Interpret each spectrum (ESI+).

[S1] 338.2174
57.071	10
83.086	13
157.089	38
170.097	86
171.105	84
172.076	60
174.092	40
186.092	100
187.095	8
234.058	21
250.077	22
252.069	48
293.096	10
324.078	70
Best ion formula, uncertain: C15H32NO7+. This ion alone may not settle the call. RT = 10.8 min.
Peak assignments: 172.076 C11H10NO+ | 157.089 C11H11N+• | 83.086 C6H11+ | 57.071 C4H9+

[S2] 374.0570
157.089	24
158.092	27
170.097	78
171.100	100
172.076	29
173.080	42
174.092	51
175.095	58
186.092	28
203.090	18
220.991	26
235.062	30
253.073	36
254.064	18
Not annotated. RT = 10.8 min

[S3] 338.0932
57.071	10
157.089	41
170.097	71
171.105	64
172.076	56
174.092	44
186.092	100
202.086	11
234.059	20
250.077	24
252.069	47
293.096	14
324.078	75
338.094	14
Likely calcium adduct ion: CaC9H22N4O5S+. RT = 10.8 min

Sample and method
Source given for the study: environmental samples
Study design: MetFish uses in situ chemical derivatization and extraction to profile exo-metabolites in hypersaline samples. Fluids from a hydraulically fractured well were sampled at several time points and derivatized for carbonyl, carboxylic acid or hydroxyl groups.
Sample: material: fracking fluid; method: amino acid targeted analysis
Title: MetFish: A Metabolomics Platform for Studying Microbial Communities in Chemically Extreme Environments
